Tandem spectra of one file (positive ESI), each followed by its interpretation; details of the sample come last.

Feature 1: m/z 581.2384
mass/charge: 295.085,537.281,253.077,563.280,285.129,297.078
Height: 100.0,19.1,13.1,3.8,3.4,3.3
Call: Ion formula probably C33H33N4O6+. A better scan would help confirm this. RT 2.4 min.
Fragment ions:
- 295.085 C17H13NO4+•

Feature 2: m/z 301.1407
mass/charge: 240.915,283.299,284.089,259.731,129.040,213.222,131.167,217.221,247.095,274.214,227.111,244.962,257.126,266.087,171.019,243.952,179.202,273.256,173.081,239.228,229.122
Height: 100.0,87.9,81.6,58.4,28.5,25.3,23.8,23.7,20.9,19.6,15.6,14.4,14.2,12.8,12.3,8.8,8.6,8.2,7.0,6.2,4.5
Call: The ion is C16H22NaO4+. Another ion of the same compound would help confirm this. Some main peaks are unassigned, so the spectrum may be mixed. RT 1.5 min.

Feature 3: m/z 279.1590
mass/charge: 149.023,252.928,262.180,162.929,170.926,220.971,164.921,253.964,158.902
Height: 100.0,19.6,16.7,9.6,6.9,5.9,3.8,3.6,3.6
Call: C16H23O4+; most likely C16H22O4 as [M+H]+. No structure assigned. A better scan would help confirm this. RT 1.8 min.
Possible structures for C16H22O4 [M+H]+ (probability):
- Dibutyl phthalate, CCCCOC(=O)c1ccccc1C(=O)OCCCC: 30%
- Diisobutyl phthalate, CC(C)COC(=O)c1ccccc1C(=O)OCC(C)C: 10%
- MEHP, CCCCC(CC)COC(=O)c1ccccc1C(=O)O: 7%
- Octyl hydrogen phthalate, CCCCCCCCOC(=O)c1ccccc1C(=O)O: 5%
- something else: 48%
Fragment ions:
- 149.023 C8H5O3+

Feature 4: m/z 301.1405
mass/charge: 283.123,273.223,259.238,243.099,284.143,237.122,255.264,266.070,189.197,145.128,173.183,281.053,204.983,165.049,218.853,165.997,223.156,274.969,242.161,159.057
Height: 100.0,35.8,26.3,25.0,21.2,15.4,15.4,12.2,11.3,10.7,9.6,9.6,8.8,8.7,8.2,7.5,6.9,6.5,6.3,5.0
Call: The ion is C16H22NaO4+. Another ion of the same compound would help confirm this. Some main peaks are unassigned, so the spectrum may be mixed. RT 1.9 min.

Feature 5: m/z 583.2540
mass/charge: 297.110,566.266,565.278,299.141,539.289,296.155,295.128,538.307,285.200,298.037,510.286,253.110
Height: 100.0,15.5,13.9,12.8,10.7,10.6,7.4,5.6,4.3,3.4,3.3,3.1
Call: Ion formula probably C33H35N4O6+. A better scan would help confirm this. RT 2.3 min.
Fragment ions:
- 299.141 C20H17N3+•
- 297.110 C16H15N3O3+•
- 296.155 C23H20+•
- 295.128 C14H19N2O5+

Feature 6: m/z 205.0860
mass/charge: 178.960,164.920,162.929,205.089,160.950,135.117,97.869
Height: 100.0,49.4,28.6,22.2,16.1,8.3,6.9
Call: Likely inorganic or metal-containing ion. RT 1.8 min.

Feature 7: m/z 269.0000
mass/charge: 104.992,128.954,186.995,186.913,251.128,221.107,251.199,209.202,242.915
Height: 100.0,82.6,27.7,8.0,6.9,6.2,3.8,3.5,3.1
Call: Ion formula probably C10H7Cl2N4O+. A better scan would help confirm this. Some main peaks are unassigned, so the spectrum may be mixed. RT 2.8 min.

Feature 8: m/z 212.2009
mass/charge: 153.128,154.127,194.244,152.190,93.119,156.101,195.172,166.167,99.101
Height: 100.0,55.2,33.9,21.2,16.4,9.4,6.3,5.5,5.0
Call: Ion formula probably C13H26NO+. Some main peaks are unassigned, so the spectrum may be mixed. RT 2.1 min.

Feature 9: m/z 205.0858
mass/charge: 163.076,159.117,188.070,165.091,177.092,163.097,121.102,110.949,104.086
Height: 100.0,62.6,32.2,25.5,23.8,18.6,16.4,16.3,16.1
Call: Ion formula probably C12H13O3+. RT 2.3 min.

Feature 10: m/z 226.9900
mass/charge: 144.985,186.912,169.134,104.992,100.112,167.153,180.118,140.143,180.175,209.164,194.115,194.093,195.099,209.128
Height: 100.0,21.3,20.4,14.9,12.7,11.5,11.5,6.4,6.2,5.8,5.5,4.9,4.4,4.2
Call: Likely inorganic or metal-containing ion. RT 2.7 min.

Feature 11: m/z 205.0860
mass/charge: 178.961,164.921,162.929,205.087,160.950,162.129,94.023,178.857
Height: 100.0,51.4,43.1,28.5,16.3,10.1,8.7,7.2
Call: Likely inorganic or metal-containing ion. RT 1.6 min.

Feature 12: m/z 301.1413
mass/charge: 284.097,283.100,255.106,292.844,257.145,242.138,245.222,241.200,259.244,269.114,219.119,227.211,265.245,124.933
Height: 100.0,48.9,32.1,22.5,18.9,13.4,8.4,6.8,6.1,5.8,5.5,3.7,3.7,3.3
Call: Ion formula probably C16H22NaO4+. A better scan would help confirm this. Some main peaks are unassigned, so the spectrum may be mixed. RT 2.8 min.

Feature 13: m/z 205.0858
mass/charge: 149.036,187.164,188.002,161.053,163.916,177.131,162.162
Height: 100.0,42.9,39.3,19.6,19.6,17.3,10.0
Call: Ion formula probably C12H13O3+. A better scan would help confirm this. Some main peaks are unassigned, so the spectrum may be mixed. RT 2.3 min.

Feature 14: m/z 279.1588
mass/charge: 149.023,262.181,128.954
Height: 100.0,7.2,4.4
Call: C16H23O4+; most likely C16H22O4 as [M+H]+. No structure assigned. Class: Benzene and substituted derivatives. RT 2.5 min.
Possible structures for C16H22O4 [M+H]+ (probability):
- Dibutyl phthalate, CCCCOC(=O)c1ccccc1C(=O)OCCCC: 30%
- Diisobutyl phthalate, CC(C)COC(=O)c1ccccc1C(=O)OCC(C)C: 11%
- MEHP, CCCCC(CC)COC(=O)c1ccccc1C(=O)O: 7%
- Octyl hydrogen phthalate, CCCCCCCCOC(=O)c1ccccc1C(=O)O: 5%
- something else: 47%
Fragment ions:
- 149.023 C8H5O3+

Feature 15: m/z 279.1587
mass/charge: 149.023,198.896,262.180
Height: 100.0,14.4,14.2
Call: [M+H]+ of C16H22O4; a weak lead is Dibutyl phthalate, CCCCOC(=O)c1ccccc1C(=O)OCCCC or something close to it. RT 2.2 min.
Possible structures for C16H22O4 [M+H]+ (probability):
- Dibutyl phthalate, CCCCOC(=O)c1ccccc1C(=O)OCCCC: 50%
- Diisobutyl phthalate, CC(C)COC(=O)c1ccccc1C(=O)OCC(C)C: 7%
- MEHP, CCCCC(CC)COC(=O)c1ccccc1C(=O)O: 5%
- something else: 38%
Fragment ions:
- 149.023 C8H5O3+

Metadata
Instrument: LTQ Velos ETD
Sample: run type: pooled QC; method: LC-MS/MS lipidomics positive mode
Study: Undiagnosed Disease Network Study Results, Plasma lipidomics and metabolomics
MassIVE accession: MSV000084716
